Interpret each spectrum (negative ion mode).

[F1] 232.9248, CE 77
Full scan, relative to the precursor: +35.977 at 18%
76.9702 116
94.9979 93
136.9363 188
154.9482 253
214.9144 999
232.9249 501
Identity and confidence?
Likely inorganic or metal-containing ion. Estimated probability 0.80. Retention 18.1 min.

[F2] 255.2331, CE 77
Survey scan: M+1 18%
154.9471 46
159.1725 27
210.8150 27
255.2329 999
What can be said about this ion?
Composition C16H31O2-; not identified further. Retention 18.1 min.

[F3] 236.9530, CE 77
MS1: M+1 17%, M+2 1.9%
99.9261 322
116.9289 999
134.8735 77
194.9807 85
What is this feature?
Likely inorganic or metal-containing ion. A better scan would help confirm this. Estimated probability 0.78. Retention 18.1 min.

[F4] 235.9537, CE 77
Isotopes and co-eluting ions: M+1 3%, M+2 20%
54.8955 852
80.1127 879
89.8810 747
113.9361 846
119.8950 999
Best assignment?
Likely inorganic or metal-containing ion. Estimated probability 0.65. Retention 18.1 min.

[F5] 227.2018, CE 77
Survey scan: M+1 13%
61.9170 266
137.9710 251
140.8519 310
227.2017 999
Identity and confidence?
Composition C14H27O2-; not identified further. Retention 18.1 min.

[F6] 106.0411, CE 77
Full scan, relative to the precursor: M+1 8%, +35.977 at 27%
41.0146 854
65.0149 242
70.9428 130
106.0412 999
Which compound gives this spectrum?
Ion C5H4N3-, likely [M-H]- of C5H5N3; structure open. Estimated probability 0.90. Retention 18.1 min.
Fragment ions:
65.0149 C3HN2- (loss of C2H3N)
106.0412 precursor

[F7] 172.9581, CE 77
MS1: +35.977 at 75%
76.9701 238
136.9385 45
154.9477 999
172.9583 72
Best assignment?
Best ion formula, uncertain: C2H5O5S2-. A better scan would help confirm this. Estimated probability 0.70. Retention 18.1 min.
Fragment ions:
76.9701 CHO2S- (loss of CH4O3S)
154.9477 C2H3O4S2- (loss of H2O)
172.9583 precursor

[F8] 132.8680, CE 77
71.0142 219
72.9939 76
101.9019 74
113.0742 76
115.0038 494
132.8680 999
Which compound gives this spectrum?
No confident match or formula. Retention 18.1 min.

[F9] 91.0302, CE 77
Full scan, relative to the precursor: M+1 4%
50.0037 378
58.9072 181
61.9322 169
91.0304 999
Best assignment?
Ion C5H3N2-, likely [M-H]- of C5H4N2; structure open. Estimated probability 0.74. Retention 18.1 min.
Structure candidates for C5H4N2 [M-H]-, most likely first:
0.37 Pyrrole-2-carbonitrile, N#Cc1ccc[nH]1
0.05 1H-pyrrole-3-carbonitrile, N#Cc1cc[nH]c1
0.58 not listed
Fragment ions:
50.0037 C3N- (loss of C2H3N)
91.0304 precursor

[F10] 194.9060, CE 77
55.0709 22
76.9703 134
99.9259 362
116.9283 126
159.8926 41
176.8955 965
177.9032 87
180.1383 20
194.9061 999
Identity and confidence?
Likely inorganic or metal-containing ion. Estimated probability 0.80. Retention 18.1 min.

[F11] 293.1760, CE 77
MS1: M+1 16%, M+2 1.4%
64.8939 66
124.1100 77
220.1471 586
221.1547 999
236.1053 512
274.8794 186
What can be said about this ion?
Formula candidates: C17H25O4-, score 0.90. Retention 18.1 min.

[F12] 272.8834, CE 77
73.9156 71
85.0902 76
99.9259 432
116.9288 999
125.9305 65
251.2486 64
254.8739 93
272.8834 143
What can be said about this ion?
Likely inorganic or metal-containing ion. A better scan would help confirm this. Estimated probability 0.78. Retention 18.1 min.

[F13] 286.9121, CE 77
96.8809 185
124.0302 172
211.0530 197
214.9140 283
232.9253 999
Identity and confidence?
Likely inorganic or metal-containing ion. Estimated probability 0.65. Retention 18.1 min.

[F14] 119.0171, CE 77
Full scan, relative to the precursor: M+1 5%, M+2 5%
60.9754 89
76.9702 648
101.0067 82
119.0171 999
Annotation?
Best ion formula, uncertain: C4H7O2S-. Estimated probability 0.51. Retention 18.1 min.
Fragment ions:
60.9754 CHOS- (loss of C3H6O)
76.9702 CHO2S- (loss of C3H6)
101.0067 C4H5OS- (loss of H2O)
119.0171 precursor

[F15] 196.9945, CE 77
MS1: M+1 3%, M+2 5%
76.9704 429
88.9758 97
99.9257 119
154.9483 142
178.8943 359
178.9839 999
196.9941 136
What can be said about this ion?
Likely inorganic or metal-containing ion. Estimated probability 0.80. Retention 18.1 min.

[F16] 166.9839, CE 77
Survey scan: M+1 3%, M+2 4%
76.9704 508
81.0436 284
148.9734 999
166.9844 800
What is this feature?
Best ion formula, uncertain: C4H7O3S2-. A better scan would help confirm this. Estimated probability 0.76. Retention 18.1 min.
Fragment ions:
76.9704 CHO2S- (loss of C3H6OS)
148.9734 C4H5O2S2- (loss of H2O)
166.9844 precursor

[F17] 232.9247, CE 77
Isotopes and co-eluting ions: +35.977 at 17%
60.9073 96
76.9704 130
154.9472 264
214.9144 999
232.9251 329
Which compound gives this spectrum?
Likely inorganic or metal-containing ion. Estimated probability 0.80. Retention 18.1 min.

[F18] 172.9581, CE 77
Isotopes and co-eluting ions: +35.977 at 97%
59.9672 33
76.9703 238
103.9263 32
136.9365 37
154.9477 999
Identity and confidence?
Best ion formula, uncertain: C2H5O5S2-. A better scan would help confirm this. Estimated probability 0.77. Retention 18.1 min.
Fragment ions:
76.9703 CHO2S- (loss of CH4O3S)
154.9477 C2H3O4S2- (loss of H2O)

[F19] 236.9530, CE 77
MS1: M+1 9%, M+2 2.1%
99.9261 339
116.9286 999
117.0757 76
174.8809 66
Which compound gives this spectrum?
Likely inorganic or metal-containing ion. Estimated probability 0.65. Retention 18.1 min.

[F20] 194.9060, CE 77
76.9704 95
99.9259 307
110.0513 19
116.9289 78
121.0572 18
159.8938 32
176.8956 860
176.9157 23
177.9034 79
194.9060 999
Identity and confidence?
Likely inorganic or metal-containing ion. Estimated probability 0.80. Retention 18.2 min.

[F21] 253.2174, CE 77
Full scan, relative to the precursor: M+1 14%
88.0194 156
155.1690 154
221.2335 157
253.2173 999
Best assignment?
Composition C16H29O2-; not identified further. Retention 18.2 min.

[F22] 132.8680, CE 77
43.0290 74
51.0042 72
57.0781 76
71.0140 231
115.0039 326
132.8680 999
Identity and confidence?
Not annotated. Retention 18.2 min.

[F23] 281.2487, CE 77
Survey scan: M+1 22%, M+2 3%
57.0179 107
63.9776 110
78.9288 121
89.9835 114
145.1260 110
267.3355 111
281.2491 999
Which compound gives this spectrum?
Best ion formula, uncertain: C18H33O2-. Retention 18.2 min.

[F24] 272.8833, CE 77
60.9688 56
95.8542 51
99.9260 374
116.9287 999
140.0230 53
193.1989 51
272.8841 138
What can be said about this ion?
Likely inorganic or metal-containing ion. Estimated probability 0.65. Retention 18.2 min.

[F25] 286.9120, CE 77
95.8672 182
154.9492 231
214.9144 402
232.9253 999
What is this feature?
Likely inorganic or metal-containing ion. A better scan would help confirm this. Estimated probability 0.78. Retention 18.2 min.

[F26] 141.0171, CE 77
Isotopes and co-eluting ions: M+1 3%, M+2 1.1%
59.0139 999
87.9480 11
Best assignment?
Best ion formula, uncertain: C4H6NaO4-. This ion alone may not settle the call. Estimated probability 0.79. Retention 18.2 min.
Fragment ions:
59.0139 C2H3O2- (loss of C2H3NaO2)

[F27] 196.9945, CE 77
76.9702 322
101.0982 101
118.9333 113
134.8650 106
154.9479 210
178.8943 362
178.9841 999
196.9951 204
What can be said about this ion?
Likely inorganic or metal-containing ion. Estimated probability 0.80. Retention 18.2 min.

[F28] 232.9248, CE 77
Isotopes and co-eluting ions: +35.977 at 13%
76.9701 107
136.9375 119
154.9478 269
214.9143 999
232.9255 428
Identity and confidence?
Likely inorganic or metal-containing ion. Estimated probability 0.80. Retention 18.2 min.

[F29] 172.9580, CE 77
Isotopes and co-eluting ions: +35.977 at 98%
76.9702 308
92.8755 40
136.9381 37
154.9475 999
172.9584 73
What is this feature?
Best ion formula, uncertain: C2H5O5S2-. A better scan would help confirm this. Estimated probability 0.77. Retention 18.2 min.
Fragment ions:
76.9702 CHO2S- (loss of CH4O3S)
154.9475 C2H3O4S2- (loss of H2O)
172.9584 precursor

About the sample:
Mass spectrometer: Thermo Orbitrap Exploris 240
Run type: pooled QC
Run details: material: Bacterial cells
Title: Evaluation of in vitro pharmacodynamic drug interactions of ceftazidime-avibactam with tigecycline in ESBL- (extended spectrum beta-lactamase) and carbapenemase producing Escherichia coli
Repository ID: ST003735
